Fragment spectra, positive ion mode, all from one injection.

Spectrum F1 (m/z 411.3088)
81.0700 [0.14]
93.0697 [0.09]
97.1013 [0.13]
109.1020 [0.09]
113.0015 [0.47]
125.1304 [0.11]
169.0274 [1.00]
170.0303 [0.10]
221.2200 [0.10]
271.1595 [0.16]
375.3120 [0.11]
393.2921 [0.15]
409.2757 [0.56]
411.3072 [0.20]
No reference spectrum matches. No confident formula. By mass alone: 109.1020 C8H13+, 97.1013 C7H13+, 93.0697 C7H9+, 81.0700 C6H9+. tR 8.7 min.

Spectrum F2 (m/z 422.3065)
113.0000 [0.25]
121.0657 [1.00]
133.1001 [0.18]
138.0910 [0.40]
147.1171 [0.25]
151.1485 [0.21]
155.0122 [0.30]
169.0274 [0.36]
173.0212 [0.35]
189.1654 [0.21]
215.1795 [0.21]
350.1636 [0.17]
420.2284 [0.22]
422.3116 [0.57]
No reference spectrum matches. Candidate ion formulas, none certain: C28H40NO2+ (64% of fragment height). If right, neutral C28H39NO2, [M+H]+. Under C28H40NO2+: assigned ions: 215.1795 C16H23+, 189.1654 C14H21+, 151.1485 C11H19+, 147.1171 C11H15+, 138.0910 C8H12NO+, 133.1001 C10H13+, 121.0657 C8H9O+. tR 8.7 min.

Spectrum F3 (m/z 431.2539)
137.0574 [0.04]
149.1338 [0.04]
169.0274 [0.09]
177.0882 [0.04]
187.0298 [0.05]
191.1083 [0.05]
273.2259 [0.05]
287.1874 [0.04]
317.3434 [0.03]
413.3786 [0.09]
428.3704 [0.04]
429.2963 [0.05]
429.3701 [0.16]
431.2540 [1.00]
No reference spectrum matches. No confident formula. By mass alone: 149.1338 C11H17+. tR 8.8 min.

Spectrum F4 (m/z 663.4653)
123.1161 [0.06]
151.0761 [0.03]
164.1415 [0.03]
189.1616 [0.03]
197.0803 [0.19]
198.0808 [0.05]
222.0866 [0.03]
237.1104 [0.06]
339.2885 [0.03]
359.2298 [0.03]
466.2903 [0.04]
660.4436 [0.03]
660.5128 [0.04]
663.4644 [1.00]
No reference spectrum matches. No confident formula. tR 8.8 min.

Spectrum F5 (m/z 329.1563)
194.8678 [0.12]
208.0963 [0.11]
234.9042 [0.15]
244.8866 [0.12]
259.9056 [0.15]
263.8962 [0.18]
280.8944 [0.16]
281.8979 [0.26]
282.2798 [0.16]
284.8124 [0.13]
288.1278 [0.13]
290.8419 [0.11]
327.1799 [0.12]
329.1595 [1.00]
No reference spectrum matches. No confident formula. tR 12.7 min.

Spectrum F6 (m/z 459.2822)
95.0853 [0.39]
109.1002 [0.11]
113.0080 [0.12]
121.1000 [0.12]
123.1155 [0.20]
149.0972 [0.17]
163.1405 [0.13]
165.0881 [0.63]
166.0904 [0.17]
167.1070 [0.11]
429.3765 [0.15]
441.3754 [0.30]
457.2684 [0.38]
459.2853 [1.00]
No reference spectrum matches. No confident formula. By mass alone: 149.0972 C10H13O+, 95.0853 C7H11+. tR 10.5 min.

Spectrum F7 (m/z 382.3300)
100.0755 [1.00] = C5H10NO+
118.0815 [0.08]
164.9998 [0.07]
188.9996 [0.07]
191.0239 [0.13]
203.0226 [0.07]
319.1596 [0.12]
337.1657 [0.07]
353.1855 [0.16]
358.1846 [0.17]
359.1899 [0.08]
380.3203 [0.07]
380.3681 [0.07]
382.3306 [0.83] = precursor
Ion formula probably C23H44NO3+. (p = 0.86). tR 9.3 min.

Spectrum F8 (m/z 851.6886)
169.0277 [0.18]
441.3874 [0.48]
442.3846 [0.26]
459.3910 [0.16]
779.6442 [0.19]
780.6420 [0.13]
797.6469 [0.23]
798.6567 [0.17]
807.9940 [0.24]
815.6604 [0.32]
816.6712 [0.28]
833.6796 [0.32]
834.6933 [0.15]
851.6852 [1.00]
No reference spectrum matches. No confident formula. Neutral losses: H2O to 833.6796. tR 8.9 min.

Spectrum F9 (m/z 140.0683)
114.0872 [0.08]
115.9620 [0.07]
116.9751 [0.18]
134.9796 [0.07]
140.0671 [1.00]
Ion formula probably C5H11NNaO2+. Another ion of the same compound would help confirm this. tR 9.4 min.

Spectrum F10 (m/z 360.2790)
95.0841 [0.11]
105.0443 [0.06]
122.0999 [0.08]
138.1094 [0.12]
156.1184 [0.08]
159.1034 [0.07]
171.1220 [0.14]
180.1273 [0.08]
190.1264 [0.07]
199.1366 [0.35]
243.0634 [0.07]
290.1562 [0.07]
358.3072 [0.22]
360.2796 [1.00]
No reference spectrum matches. No confident formula. tR 10.2 min.

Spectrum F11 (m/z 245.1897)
79.0532 [0.08] = C6H7+
93.0697 [0.18] = C7H9+
95.0480 [0.07] = C6H7O+
97.0658 [0.08] = C6H9O+
99.1073 [0.08]
139.1039 [0.09]
149.1327 [0.11] = C11H17+
163.1034 [0.09]
165.1315 [0.12]
171.1180 [0.12] = C13H15+
212.1526 [0.07]
227.1307 [0.11]
227.1803 [0.52] = C17H23+
245.1895 [1.00] = precursor
Ion formula probably C17H25O+. (p = 0.88). tR 8.6 min.
Candidates for C17H24O [M+H]+, with the chance of each: OC1CCCC12CCCC1C3C=CC=CC3CC12: 0.17 | C=C1C2C3CCC(C3)C2C(O)C2C3CCC(C3)C12: 0.10 | pentacyclo[6.6.1.13,6.19,14.02,7]heptadecan-16-one, O=C1C2CCCCC1C1CC2C2C3CCC(C3)C12: 0.04 | none of these: 0.69

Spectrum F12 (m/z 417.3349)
123.0458 [0.27]
137.0610 [0.15] = C8H9O2+
147.1172 [0.11] = C11H15+
161.1321 [0.16] = C12H17+
163.0732 [0.09]
255.1478 [0.12]
255.2089 [0.79] = C19H27+
256.2081 [0.12]
273.2213 [0.61] = C19H29O+
274.2248 [0.15]
355.3208 [0.08]
403.3541 [0.19]
415.2298 [0.10]
417.3382 [1.00] = precursor
C27H45O3+; most likely C27H44O3 as [M+H]+. No structure assigned. (p = 0.72). tR 10.3 min.
Candidates for C27H44O3 [M+H]+, with the chance of each: Tigogenin, CC1CCC2(OC1)OC1CC3C4CCC5CC(O)CCC5(C)C4CCC3(C)C1C2C: 0.25 | CC1=C(CCC(C)CO)OC2CC3C4CCC5CC(O)CCC5(C)C4CCC3(C)C12: 0.10 | CC1CCC2(OC1)OC1CC3C4CCC5CCC(O)CC5(C)C4CCC3(C)C1C2C: 0.06 | none of these: 0.59

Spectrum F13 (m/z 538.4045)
121.1018 [0.04] = C9H13+
135.1151 [0.04]
136.1207 [0.03]
142.0260 [1.00] = C2H9NO4P+
143.0279 [0.09]
161.1328 [0.03]
189.1662 [0.04]
221.1936 [0.03]
299.2745 [0.03]
397.3835 [0.22] = C29H49+
398.3856 [0.06]
497.2727 [0.04]
536.3147 [0.03]
538.4040 [0.15] = precursor
Ion formula probably C31H57NO4P+. This scan alone may not settle the call. (p = 0.88). tR 9.8 min.
Candidates for C31H56NO4P [M+H]+, with the chance of each: CCC(CCC(C)C1CCC2C3CC=C4CC(OP(=O)(O)OCCN)CCC4(C)C3CCC12C)C(C)C: 0.15 | none of these: 0.85

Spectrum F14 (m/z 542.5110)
252.2659 [0.08]
254.2813 [0.04]
266.2842 [0.04] = C18H36N+
270.2809 [0.18] = C17H36NO+
271.2763 [0.06]
284.2978 [0.09]
288.2898 [0.07] = C17H38NO2+
312.2878 [0.05] = C19H38NO2+
506.4885 [0.12]
524.5045 [0.32] = C33H66NO3+
525.4554 [0.04]
525.5070 [0.08]
526.4956 [0.04]
542.5151 [1.00] = precursor
C33H68NO4+; most likely C33H67NO4 as [M+H]+. No structure assigned. Likely class: Sphingolipids. (p = 0.82). tR 12.6 min.

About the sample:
Source: Mus musculus
Instrument: maXis
Study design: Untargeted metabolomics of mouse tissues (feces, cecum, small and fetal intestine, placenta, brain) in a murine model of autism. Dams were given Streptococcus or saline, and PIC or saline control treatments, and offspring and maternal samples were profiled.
Material: cecum
Treatment: Streptococcus with PIC
Project: CalTech murine model autism study
